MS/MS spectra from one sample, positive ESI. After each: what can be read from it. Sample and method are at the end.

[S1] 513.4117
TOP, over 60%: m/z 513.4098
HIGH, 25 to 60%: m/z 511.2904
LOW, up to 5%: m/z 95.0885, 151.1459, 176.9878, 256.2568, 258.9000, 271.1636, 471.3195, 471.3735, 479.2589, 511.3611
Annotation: The ion is C28H58NaO6+. Another ion of the same compound would help confirm this. Observed at 502 s.

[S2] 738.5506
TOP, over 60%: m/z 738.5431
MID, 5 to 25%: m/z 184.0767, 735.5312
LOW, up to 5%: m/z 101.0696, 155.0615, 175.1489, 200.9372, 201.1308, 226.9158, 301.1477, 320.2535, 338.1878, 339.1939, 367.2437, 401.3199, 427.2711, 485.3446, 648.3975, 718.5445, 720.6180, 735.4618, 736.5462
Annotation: Mass differences fit HF to 718.5445. Low-mass fragments fit 101.0696 C4H9N2O+. No confident formula. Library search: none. Observed at 507 s.

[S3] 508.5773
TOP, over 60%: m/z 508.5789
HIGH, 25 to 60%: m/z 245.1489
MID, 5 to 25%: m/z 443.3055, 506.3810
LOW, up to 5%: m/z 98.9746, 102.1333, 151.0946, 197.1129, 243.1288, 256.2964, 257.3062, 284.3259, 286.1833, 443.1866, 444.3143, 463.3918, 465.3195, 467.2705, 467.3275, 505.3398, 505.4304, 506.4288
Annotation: Ion formula probably C35H74N+. This scan alone may not settle the call. Observed at 510 s.

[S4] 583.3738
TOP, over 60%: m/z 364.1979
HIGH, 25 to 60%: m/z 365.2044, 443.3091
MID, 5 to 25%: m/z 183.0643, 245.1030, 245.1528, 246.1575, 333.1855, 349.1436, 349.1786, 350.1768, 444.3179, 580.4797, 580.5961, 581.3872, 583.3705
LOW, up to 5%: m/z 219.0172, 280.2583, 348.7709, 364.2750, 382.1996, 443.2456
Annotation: Ion formula probably C32H57KNaO5+. Another ion of the same compound would help confirm this. Confidence 0.59. Observed at 511 s.
Fragment ions: m/z 183.0643 C9H11O4+ | m/z 349.1436 C17H26KO5+ | m/z 349.1786 C18H30KO4+ | m/z 365.2044 C17H35KNaO4+ | m/z 583.3705 precursor

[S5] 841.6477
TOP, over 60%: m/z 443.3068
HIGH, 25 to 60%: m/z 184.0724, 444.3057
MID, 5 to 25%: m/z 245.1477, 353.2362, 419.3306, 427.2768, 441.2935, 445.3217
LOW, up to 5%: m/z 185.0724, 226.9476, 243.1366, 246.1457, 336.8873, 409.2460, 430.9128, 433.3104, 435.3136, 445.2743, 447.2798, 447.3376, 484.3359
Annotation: Ion formula probably C47H90N2O8P+. Another ion of the same compound would help confirm this. Confidence 0.54. Observed at 512 s.
Fragment ions: m/z 184.0724 C5H15NO4P+ | m/z 245.1477 C11H21N2O4+

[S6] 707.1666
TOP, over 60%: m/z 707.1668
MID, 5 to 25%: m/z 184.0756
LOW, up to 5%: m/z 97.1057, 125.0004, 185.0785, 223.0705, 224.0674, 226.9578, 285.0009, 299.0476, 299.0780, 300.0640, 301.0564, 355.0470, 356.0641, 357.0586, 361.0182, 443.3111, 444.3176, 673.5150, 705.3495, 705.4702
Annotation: Likely siloxane background ion. This scan alone may not settle the call. Confidence 0.93. Observed at 513 s.

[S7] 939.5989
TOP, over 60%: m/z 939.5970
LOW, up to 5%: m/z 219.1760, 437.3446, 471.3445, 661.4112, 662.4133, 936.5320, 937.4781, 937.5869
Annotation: Ion formula probably C51H88O13P+. This scan alone may not settle the call. Observed at 516 s.

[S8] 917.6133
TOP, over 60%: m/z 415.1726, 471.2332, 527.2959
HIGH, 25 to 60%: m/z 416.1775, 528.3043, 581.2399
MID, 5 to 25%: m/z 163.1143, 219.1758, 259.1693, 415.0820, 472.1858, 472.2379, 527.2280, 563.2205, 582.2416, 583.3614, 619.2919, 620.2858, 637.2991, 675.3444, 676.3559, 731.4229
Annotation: [M+H]+ of C56H84O10; best candidate, uncertain: CC(C)(C)c1cc(CCC(=O)OCC(CO)(COC(=O)CCc2cc(C(C)(C)C)c(O)c(C(C)(C)C)c2)COC(=O)CCc2cc(C(C)(C)C)c(O)c(C(C)(C)C)c2)cc(C(C)(C)C)c1O. This scan alone may not settle the call. Confidence 0.68. Observed at 516 s.
Candidates for C56H84O10 [M+H]+, with the chance of each: CC(C)(C)c1cc(CCC(=O)OCC(CO)(COC(=O)CCc2cc(C(C)(C)C)c(O)c(C(C)(C)C)c2)COC(=O)CCc2cc(C(C)(C)C)c(O)c(C(C)(C)C)c2)cc(C(C)(C)C)c1O (68%) | other (32%)
Fragment ions: m/z 219.1758 C15H23O+ | m/z 259.1693 C17H23O2+ | m/z 415.0820 C24H15O7+ | m/z 527.2280 C29H35O9+ | m/z 527.2959 C31H43O7+ | m/z 581.2399 C32H37O10+ | m/z 583.3614 C35H51O7+ | m/z 619.2919 C36H43O9+ | m/z 637.2991 C36H45O10+

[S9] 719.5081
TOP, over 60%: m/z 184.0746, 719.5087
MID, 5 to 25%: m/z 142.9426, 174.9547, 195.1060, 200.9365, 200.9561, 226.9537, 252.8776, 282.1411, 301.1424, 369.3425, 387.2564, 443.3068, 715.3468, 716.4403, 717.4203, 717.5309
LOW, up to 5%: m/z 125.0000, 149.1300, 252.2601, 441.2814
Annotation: Ion formula probably C41H72N2O6P+. Confidence 0.58. Observed at 519 s.
Fragment ions: m/z 125.0000 C2H6O4P+ | m/z 174.9547 C3N2O5P+ | m/z 719.5087 precursor

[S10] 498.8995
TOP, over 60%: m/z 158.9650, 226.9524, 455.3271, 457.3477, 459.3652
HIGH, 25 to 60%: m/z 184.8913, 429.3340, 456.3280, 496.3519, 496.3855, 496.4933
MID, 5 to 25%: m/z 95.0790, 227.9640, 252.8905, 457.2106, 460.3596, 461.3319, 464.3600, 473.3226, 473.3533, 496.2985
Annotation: Likely inorganic or metal-containing ion. This scan alone may not settle the call. Confidence 0.78. Observed at 531 s.

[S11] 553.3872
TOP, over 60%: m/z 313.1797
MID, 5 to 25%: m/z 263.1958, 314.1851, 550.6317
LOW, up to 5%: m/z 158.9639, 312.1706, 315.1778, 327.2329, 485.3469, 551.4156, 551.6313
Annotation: Ion formula probably C30H58NaO5S+. Confidence 0.71. Observed at 532 s.
Candidates for C30H58O5S [M+Na]+, with the chance of each: Didodecyl 3,3'-sulphinylbispropionate, CCCCCCCCCCCCOC(=O)CC[S+]([O-])CCC(=O)OCCCCCCCCCCCC (37%) | other (63%)
Fragment ions: m/z 263.1958 C15H28NaO2+

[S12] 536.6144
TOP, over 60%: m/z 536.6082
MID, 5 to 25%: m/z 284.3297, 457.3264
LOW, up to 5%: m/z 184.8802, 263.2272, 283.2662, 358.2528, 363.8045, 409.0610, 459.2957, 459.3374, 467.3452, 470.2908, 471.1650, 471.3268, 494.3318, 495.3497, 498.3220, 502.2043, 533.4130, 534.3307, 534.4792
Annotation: Ion formula probably C37H78N+. This scan alone may not settle the call. Observed at 533 s.

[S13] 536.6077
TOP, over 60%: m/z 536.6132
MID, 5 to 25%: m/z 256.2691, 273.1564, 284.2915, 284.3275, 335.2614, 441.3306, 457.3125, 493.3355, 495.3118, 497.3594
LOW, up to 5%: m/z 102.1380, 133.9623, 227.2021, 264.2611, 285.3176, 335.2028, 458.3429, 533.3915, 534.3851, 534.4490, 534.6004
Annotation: Ion formula probably C37H78N+. This scan alone may not settle the call. Observed at 534 s.

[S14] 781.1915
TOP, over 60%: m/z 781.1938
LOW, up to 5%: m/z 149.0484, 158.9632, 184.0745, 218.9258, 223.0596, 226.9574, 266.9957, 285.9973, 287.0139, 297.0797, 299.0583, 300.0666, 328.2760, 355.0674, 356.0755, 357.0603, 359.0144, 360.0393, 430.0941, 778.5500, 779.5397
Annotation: Likely siloxane background ion. This scan alone may not settle the call. Confidence 0.93. Observed at 535 s.

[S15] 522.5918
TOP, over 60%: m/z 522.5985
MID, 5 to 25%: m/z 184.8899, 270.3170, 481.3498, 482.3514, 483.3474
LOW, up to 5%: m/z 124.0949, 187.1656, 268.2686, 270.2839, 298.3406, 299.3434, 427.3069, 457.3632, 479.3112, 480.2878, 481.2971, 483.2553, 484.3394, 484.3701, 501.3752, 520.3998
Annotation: Ion formula probably C36H76N+. This scan alone may not settle the call. Observed at 543 s.

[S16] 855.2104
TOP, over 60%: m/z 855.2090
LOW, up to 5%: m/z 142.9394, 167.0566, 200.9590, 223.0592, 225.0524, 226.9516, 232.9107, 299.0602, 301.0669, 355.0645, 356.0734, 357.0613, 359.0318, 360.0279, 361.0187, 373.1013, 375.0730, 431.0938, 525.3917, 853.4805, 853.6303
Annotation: Ion formula probably C42H40NaO18+. This scan alone may not settle the call. Confidence 0.78. Observed at 557 s.

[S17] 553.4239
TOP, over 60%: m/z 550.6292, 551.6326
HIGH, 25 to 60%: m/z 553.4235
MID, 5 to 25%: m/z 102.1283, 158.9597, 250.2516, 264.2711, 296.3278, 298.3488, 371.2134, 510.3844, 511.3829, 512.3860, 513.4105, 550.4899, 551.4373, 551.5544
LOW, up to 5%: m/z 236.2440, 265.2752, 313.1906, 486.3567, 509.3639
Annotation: Ion formula probably C34H58NaO4+. This scan alone may not settle the call. Much of the strong signal is not assigned to this ion. Observed at 578 s.

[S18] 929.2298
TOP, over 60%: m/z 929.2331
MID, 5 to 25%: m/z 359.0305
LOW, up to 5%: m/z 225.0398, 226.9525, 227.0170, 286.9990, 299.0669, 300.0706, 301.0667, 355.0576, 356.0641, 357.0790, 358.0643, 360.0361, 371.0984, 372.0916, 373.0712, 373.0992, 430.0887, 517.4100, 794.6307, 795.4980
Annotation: Likely siloxane background ion. This scan alone may not settle the call. Confidence 0.93. Observed at 581 s.

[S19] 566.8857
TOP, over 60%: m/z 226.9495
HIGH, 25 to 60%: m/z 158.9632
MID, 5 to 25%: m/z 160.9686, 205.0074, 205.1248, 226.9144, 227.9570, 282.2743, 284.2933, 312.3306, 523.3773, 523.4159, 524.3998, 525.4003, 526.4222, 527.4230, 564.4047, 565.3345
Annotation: Likely salt cluster ion: C8H8O16Na9+. Confidence 0.57. Observed at 583 s.

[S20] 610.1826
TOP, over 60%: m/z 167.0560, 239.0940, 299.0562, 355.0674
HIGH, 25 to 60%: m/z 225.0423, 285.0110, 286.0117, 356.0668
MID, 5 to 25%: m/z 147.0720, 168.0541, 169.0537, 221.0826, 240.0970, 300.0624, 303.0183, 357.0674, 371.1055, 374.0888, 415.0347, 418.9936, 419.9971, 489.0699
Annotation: Likely siloxane background ion. Confidence 0.95. Observed at 584 s.

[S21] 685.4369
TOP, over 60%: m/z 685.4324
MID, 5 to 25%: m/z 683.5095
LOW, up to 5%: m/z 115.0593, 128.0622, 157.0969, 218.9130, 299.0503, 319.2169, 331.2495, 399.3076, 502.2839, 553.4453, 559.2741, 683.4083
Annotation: Ion formula probably C42H63NaO4P+. Another ion of the same compound would help confirm this. Observed at 585 s.

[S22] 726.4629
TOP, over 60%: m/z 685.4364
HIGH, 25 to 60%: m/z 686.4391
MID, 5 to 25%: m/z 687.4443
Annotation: Formula candidates: C35H68NO14+ 0.11. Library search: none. Observed at 590 s.

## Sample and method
Source given for the study: animalia
Instrument: maXis
Preparation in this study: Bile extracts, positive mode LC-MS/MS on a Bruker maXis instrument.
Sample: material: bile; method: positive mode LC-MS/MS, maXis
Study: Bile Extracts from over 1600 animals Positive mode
